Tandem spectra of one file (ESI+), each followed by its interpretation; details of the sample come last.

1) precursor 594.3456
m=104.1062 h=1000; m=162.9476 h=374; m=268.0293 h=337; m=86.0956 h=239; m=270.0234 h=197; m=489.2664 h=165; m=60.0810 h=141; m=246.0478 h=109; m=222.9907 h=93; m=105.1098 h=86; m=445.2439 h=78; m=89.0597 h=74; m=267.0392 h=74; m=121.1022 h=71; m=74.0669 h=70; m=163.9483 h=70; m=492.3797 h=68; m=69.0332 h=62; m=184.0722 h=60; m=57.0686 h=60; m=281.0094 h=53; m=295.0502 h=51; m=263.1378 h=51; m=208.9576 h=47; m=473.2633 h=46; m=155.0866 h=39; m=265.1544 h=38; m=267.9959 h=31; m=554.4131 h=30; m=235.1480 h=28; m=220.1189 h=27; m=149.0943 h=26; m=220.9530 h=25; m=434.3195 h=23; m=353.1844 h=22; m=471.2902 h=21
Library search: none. No confident formula. Small ions: 104.1062 C5H14NO+, 89.0597 C4H9O2+, 86.0956 C5H12N+, 60.0810 C3H10N+. Possible markers: 104.1062 (choline). Retention 4.7 min.

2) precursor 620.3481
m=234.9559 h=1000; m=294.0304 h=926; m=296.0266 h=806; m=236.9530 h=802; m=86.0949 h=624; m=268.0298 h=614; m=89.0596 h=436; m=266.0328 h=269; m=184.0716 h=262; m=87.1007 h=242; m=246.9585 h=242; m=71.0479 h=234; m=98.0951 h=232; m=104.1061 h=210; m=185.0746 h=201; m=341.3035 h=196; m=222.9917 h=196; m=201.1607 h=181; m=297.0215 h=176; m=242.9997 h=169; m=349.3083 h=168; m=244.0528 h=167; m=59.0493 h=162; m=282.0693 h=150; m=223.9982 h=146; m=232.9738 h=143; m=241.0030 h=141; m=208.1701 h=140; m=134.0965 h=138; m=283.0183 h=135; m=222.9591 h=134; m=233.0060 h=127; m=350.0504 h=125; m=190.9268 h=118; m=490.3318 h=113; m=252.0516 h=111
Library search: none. No confident formula. Small ions: 134.0965 C9H12N+, 104.1061 C5H14NO+, 89.0596 C4H9O2+, 59.0493 C3H7O+. Possible markers: 104.1061 (choline), 89.0596 (polyethylene glycol unit). Retention 4.7 min.

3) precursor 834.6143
m=89.0598 h=1000 "C4H9O2+"; m=133.0858 h=501 "C6H13O3+"; m=177.1115 h=170 "C8H17O4+"; m=184.0734 h=154 "C9H12O4+•"; m=90.0630 h=71; m=72.0806 h=70; m=87.0445 h=69 "C4H7O2+"; m=134.0914 h=54; m=125.0011 h=25; m=73.0636 h=25; m=159.0813 h=25; m=183.1131 h=25; m=555.2866 h=25; m=445.2377 h=24; m=161.1144 h=24; m=170.0812 h=23; m=351.1027 h=23; m=73.0279 h=22; m=265.1657 h=22; m=175.0949 h=21; m=284.0122 h=20; m=197.1276 h=20
Likely formula C41H84O15 ([M+NH4]+, ion C41H88NO15+). Likely class: Organooxygen compounds. (p = 0.79). Retention 4.9 min.
Candidates for C41H84O15 [M+NH4]+, with the chance of each: CCCCCCCCCCCCCOCCOCCOCCOCCOCCOCCOCCOCCOCCOCCOCCOCCOCCOCCO, p=0.37 | CC(C)CCCCCCCCCCOCCOCCOCCOCCOCCOCCOCCOCCOCCOCCOCCOCCOCCOCCO, p=0.05 | something else, p=0.58

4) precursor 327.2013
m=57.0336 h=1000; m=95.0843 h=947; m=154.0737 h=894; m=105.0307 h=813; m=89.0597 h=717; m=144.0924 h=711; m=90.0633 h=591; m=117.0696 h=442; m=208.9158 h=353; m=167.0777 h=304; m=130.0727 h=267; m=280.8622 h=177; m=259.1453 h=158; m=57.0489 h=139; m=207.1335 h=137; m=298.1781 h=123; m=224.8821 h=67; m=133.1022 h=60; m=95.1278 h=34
Tentatively heptaethylene glycol, OCCOCCOCCOCCOCCOCCOCCO or a related isomer (C14H30O8, [M+H]+). Retention 5.3 min.

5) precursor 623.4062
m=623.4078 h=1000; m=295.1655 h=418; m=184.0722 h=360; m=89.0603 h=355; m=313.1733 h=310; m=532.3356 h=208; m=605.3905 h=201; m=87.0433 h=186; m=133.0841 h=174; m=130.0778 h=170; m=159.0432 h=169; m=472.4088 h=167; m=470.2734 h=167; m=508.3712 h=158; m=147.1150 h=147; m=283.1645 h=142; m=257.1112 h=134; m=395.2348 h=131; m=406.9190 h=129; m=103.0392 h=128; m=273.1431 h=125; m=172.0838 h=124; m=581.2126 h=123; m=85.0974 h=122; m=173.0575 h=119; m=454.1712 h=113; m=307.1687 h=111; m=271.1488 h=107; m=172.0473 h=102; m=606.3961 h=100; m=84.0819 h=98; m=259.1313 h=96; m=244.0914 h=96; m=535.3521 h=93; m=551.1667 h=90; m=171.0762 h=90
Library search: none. No confident formula. Small ions: 103.0392 C4H7O3+, 89.0603 C4H9O2+, 87.0433 C4H7O2+. Possible markers: 89.0603 (polyethylene glycol unit). Retention 5.4 min.

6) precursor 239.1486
m=89.0587 h=1000 "C4H9O2+"; m=133.0841 h=329; m=181.0521 h=233; m=183.1169 h=187; m=116.0074 h=182
[M+H]+ of C10H22O6; best candidate, uncertain: pentaethylene glycol, OCCOCCOCCOCCOCCO. (p = 0.65). Retention 5.5 min.
Candidates for C10H22O6 [M+H]+, with the chance of each: pentaethylene glycol, OCCOCCOCCOCCOCCO, p=0.65 | something else, p=0.35

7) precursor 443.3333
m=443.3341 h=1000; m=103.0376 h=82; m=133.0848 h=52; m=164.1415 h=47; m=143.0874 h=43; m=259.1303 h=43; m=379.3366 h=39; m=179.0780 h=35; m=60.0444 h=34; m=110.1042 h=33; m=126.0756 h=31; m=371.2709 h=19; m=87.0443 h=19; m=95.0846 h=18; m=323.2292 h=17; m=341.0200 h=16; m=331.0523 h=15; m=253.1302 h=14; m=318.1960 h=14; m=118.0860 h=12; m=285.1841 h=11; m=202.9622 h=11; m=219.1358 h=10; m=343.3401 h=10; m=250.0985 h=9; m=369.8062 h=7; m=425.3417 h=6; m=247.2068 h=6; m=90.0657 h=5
Ion formula probably C23H48NaO6+. Another ion of the same compound would help confirm this. Retention 5.5 min.

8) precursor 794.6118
m=184.0733 h=1000 "C5H15NO4P+"; m=794.6100 h=244 "C46H85NO7P+ precursor"; m=185.0767 h=89; m=104.1057 h=33; m=86.0964 h=30
Likely formula C46H84NO7P ([M+H]+, ion C46H85NO7P+). Likely class: Glycerophospholipids. (p = 0.83). Retention 5.6 min.

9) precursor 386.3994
m=74.0599 h=1000 "C3H8NO+"; m=57.0698 h=354 "C4H9+"; m=71.0857 h=105 "C5H11+"; m=56.0497 h=53 "C3H6N+"; m=57.0334 h=47 "C3H5O+"; m=85.1007 h=47 "C6H13+"; m=75.0632 h=40; m=55.0544 h=39; m=92.0691 h=23; m=183.8698 h=23; m=341.1783 h=21
Likely formula C24H51NO2 ([M+H]+, ion C24H52NO2+). (p = 0.82). Retention 6.1 min.

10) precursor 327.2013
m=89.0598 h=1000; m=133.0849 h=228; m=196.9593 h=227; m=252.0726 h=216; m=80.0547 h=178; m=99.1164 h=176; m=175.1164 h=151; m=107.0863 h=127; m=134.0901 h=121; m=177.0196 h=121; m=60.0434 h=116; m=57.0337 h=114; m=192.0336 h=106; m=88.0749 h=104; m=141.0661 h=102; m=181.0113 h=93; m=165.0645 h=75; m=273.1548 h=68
Likely heptaethylene glycol, OCCOCCOCCOCCOCCOCCOCCO (C14H30O8, [M+H]+). Retention 6.2 min.

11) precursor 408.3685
m=89.0601 h=1000; m=57.0700 h=680 "C4H9+"; m=69.0695 h=368 "C5H9+"; m=79.0541 h=219 "C6H7+"; m=159.1167 h=216 "C12H15+"; m=155.0877 h=153; m=71.0487 h=150 "C4H7O+"; m=131.0857 h=145 "C10H11+"; m=198.1329 h=118; m=71.0859 h=117 "C5H11+"; m=67.0529 h=115; m=167.0806 h=111; m=143.0844 h=111; m=219.1143 h=101; m=165.0706 h=83; m=133.0997 h=71; m=145.1018 h=47; m=81.0688 h=46 "C6H9+"; m=95.0839 h=42; m=194.1120 h=41; m=94.9313 h=35
Ion formula probably C22H50NO5+. (p = 0.53). Retention 6.3 min.
Candidates for C22H46O5 [M+NH4]+, with the chance of each: 2-[2-[2-(2-tetradecoxyethoxy)ethoxy]ethoxy]ethanol, CCCCCCCCCCCCCCOCCOCCOCCOCCO, p=0.31 | something else, p=0.69

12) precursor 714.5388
m=714.5397 h=1000 "C38H78NNaO7P+ precursor"; m=184.0722 h=520; m=655.4677 h=332 "C35H69NaO7P+"; m=656.4669 h=189; m=509.4917 h=119 "C33H65O3+"; m=70.0727 h=88; m=71.0493 h=80 "C4H7O+"; m=85.1008 h=79 "C6H13+"; m=146.9802 h=74; m=507.5587 h=73; m=197.1297 h=64; m=155.1034 h=63 "C7H16NaO2+"; m=655.3962 h=59; m=634.4508 h=57; m=657.4345 h=49; m=655.3387 h=49; m=70.0265 h=46 "CH5NNaO+"; m=353.1711 h=46; m=531.4668 h=44; m=270.2297 h=44; m=651.3647 h=43; m=71.0868 h=43; m=99.1176 h=41; m=355.1596 h=37; m=510.4949 h=36; m=168.0808 h=34 "C12H10N+"; m=383.2443 h=34; m=351.2801 h=31; m=657.4067 h=31; m=354.1909 h=31; m=688.3861 h=29; m=633.4493 h=29; m=86.0942 h=27; m=90.0437 h=25; m=657.4786 h=24 "C35H71NaO7P+"; m=343.0198 h=23
Ion formula probably C38H78NNaO7P+. (p = 0.89). Retention 6.5 min.

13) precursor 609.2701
m=224.2000 h=1000 "C14H26NO+"; m=550.2562 h=774; m=533.2392 h=606; m=592.2614 h=604; m=475.2098 h=599; m=531.2396 h=587 "C33H31N4O3+"; m=532.2451 h=402; m=474.2328 h=377; m=86.0585 h=370; m=83.0486 h=343 "C5H7O+"; m=197.1301 h=331; m=548.2409 h=321; m=67.0552 h=318; m=195.1035 h=314 "C14H13N+•"; m=485.2364 h=313; m=513.2235 h=302 "C32H33O6+"; m=559.2294 h=292 "C34H31N4O4+"; m=549.2444 h=290; m=133.0961 h=276 "C5H13N2O2+"; m=225.2054 h=271; m=479.2319 h=261 "C31H31N2O3+"; m=517.2250 h=248 "C34H31NO4+•"; m=312.1411 h=236 "C13H20N4O5+•"; m=505.2630 h=236; m=515.2476 h=218; m=505.2173 h=214 "C28H31N3O6+•"; m=121.1010 h=214 "C9H13+"; m=461.1964 h=210; m=486.2057 h=208 "C33H28NO3+"; m=57.0319 h=204; m=499.2125 h=204; m=577.2408 h=202 "C34H33N4O5+"; m=516.2509 h=200; m=92.0456 h=200; m=107.0840 h=192; m=561.2479 h=184 "C34H33N4O4+"
Ion formula probably C35H37N4O6+. (p = 0.58). Retention 6.8 min.

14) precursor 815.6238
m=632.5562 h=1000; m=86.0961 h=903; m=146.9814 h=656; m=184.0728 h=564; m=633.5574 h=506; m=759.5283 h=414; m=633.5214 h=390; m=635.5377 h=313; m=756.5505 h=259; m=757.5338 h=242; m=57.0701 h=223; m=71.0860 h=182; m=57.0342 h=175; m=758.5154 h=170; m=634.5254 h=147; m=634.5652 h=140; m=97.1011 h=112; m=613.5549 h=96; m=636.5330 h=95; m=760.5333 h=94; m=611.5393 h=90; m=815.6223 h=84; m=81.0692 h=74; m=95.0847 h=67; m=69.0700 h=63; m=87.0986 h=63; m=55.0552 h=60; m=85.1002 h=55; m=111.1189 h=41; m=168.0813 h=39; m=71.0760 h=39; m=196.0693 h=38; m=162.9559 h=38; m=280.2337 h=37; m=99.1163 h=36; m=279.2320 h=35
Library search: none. No confident formula. Losses from the precursor: C3H9N to 756.5505. Small ions: 97.1011 C7H13+, 95.0847 C7H11+, 86.0961 C5H12N+, 85.1002 C6H13+, 81.0692 C6H9+, 71.0860 C5H11+, 69.0700 C5H9+, 57.0701 C4H9+, 57.0342 C3H5O+. Retention 7.1 min.

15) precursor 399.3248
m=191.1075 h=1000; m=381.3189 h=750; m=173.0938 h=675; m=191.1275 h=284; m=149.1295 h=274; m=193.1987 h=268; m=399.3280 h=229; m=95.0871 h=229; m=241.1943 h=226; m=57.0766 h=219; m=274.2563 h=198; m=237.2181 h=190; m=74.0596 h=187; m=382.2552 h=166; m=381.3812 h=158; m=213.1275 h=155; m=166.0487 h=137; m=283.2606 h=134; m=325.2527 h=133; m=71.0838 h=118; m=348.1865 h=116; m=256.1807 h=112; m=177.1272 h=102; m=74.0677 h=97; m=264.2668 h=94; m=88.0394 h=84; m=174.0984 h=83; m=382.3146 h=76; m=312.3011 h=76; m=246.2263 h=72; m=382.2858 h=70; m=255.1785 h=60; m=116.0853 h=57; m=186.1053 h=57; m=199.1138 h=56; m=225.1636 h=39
Ion formula C27H43O2+; adduct and structure open. Much of the strong signal is not assigned to this ion. Retention 7.3 min.

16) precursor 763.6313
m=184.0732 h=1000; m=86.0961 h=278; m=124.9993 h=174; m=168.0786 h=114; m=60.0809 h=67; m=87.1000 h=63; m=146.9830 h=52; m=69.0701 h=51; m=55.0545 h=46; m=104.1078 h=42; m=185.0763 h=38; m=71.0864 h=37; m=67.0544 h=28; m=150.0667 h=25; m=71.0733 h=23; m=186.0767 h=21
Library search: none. No confident formula. Small ions: 86.0961 C5H12N+, 69.0701 C5H9+, 60.0809 C3H10N+. Retention 7.3 min.

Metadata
Sample origin: Tunicata
Mass spectrometer: 6545 Q-TOF LC/MS
Preparation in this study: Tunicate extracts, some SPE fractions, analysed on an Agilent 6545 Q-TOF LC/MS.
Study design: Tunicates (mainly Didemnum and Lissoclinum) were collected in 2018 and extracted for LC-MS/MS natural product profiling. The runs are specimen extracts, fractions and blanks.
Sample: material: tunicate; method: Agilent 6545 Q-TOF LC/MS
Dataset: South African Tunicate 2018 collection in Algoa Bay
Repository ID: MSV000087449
